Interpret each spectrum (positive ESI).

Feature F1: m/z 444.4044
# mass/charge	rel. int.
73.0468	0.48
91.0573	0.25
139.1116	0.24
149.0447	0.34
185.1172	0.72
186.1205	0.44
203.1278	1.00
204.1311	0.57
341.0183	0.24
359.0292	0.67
Likely formula C26H50O4 ([M+NH4]+, ion C26H54NO4+). Much of the strong signal is not assigned to this ion. RT = 1648 s

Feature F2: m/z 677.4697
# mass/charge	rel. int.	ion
184.0728	0.11
397.1586	0.04
453.2194	0.33
509.2820	1.00	C31H42O4P+
553.3322	0.02
565.3445	0.68	C35H50O4P+
621.4078	0.20
Likely formula C43H65O4P ([M+H]+, ion C43H66O4P+). Class: Benzene and substituted derivatives. RT = 1641 s

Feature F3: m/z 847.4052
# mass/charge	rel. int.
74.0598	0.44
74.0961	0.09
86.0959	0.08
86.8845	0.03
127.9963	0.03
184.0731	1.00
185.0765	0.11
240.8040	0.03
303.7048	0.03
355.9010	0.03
Small ions: 86.0959 C5H12N+, 74.0961 C4H12N+, 74.0598 C3H8NO+. RT = 1635 s

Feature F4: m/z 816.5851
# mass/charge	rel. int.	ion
86.0963	0.40	C5H12N+
146.9815	0.89	C2H5NaO4P+
184.0730	1.00
185.0762	0.39
186.0776	0.39
187.0808	0.08
307.2996	0.21	C21H39O+
633.5210	0.57
757.5129	0.72	C43H75NaO7P+ loss of C3H9N
816.5894	0.19	precursor
Ion formula probably C46H84NNaO7P+. Class: Glycerophospholipids. RT = 1645 s

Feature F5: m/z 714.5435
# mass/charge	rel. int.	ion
81.0697	0.07	C6H9+
95.0853	0.07	C7H11+
184.0725	0.31	C5H15NO4P+
294.2869	0.06
337.2734	0.87	C21H37O3+
338.2765	1.00
378.2773	0.20	C26H36NO+
379.2793	0.20
384.7734	0.06
426.8221	0.05
Ion formula C40H77NO7P+; adduct and structure open. Class: Glycerophospholipids. RT = 1651 s

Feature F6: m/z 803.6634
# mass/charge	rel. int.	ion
86.0962	0.07	C5H12N+
124.9995	0.03
146.9816	0.06
184.0732	1.00	C5H15NO4P+
185.0765	0.12
495.2677	0.04
551.3311	0.04
621.4884	0.11
745.4893	0.02
Ion formula probably C45H92N2O7P+. RT = 1635 s

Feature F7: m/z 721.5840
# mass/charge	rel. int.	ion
86.0962	0.04	C5H12N+
146.9816	0.06
184.0731	1.00	C5H15NO4P+
185.0765	0.33
186.0775	0.26
187.0808	0.02
597.4916	0.03
721.5883	0.04	precursor
Likely formula C39H81N2O7P ([M+H]+, ion C39H82N2O7P+). RT = 1646 s

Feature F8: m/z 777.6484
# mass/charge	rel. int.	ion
91.0542	0.10	C7H7+
93.0699	0.12	C7H9+
184.0733	1.00	C5H15NO4P+
185.0766	0.24
186.0777	0.17
294.3155	0.09	C20H40N+
385.2736	0.62	C25H37O3+
386.2772	0.79
392.2923	0.27
393.2956	0.20
Tentatively the lipid PC O-35:1 (C43H86NO7P, [M+NH4]+). This scan alone may not settle the call. RT = 1647 s

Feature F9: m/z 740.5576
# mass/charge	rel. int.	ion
86.0964	0.38	C5H12N+
146.9817	1.00	C2H5NaO4P+
184.0732	0.73
185.0766	0.16
279.2685	0.35	C19H35O+
535.5093	0.21	C38H65N+•
557.4918	0.11	C37H65O3+
599.5318	0.09
681.4830	0.70	C37H71NaO7P+ loss of C3H9N
740.5566	0.30	precursor
Ion formula probably C40H80NNaO7P+. Class: Glycerophospholipids. RT = 1641 s

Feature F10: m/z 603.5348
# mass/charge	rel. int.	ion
67.0543	0.45	C5H7+
71.0855	0.32	C5H11+
81.0698	0.90	C6H9+
83.0855	0.30	C6H11+
85.1011	0.28	C6H13+
95.0855	1.00	C7H11+
96.0888	0.22
97.1011	0.35	C7H13+
109.1011	0.57	C8H13+
123.1168	0.35	C9H15+
Likely formula C39H72O5 ([M+H-H2O]+, ion C39H71O4+). Class: Glycerolipids. RT = 1645 s

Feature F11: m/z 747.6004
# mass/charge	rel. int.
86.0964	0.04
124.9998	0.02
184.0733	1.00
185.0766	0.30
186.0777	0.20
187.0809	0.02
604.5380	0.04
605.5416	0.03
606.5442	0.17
Tentative formulas, best first: C41H84N2O7P+ (93% of fragment height). The first would be C41H83N2O7P as [M+H]+. Assuming C41H84N2O7P+: fragments: 606.5442 C38H72NO4+, 184.0733 C5H15NO4P+, 86.0964 C5H12N+. RT = 1645 s

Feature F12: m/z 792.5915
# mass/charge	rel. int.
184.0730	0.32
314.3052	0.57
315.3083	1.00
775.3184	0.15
Ion formula probably C46H83NO7P+. This scan alone may not settle the call. Much of the strong signal is not assigned to this ion. RT = 1643 s

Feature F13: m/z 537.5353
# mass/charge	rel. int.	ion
254.2474	0.03
281.2947	0.47	C18H37N2+
282.2789	1.00	C18H36NO+
299.3053	0.58	C18H39N2O+
310.3099	0.03
537.5341	0.08	precursor
[M+H]+ of C34H68N2O2; a weak lead is N-[2-(hexadecanoylamino)ethyl]hexadecanamide, CCCCCCCCCCCCCCCC(=O)NCCNC(=O)CCCCCCCCCCCCCCC or something close to it. Class: Fatty Acyls. RT = 1635 s.
Structure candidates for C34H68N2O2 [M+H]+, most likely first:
  N-[2-(hexadecanoylamino)ethyl]hexadecanamide, CCCCCCCCCCCCCCCC(=O)NCCNC(=O)CCCCCCCCCCCCCCC (57%)
  CCCCCCCCCCCCCCCCCC(=O)NCCNC(=O)CCCCCCCCCCCCC (in silico) (4%)
  not listed (39%)

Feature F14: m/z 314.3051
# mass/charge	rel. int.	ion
55.0177	0.37	C3H3O+
57.0697	0.24	C4H9+
62.0234	0.36	CH4NO2+
81.0695	0.23	C6H9+
91.0538	1.00	C7H7+
92.0572	0.58
149.0226	0.37
150.0261	0.28
225.1112	0.24
314.3045	0.52	precursor
Likely formula C19H39NO2 ([M+H]+, ion C19H40NO2+). RT = 1636 s

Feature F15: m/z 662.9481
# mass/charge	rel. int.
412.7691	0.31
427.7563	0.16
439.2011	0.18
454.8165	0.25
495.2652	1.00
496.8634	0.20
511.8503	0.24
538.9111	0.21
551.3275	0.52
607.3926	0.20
Likely inorganic or metal-containing ion. RT = 1639 s

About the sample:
Organism: Homo sapiens
Mass spectrometer: Orbitrap Eclipse
Material: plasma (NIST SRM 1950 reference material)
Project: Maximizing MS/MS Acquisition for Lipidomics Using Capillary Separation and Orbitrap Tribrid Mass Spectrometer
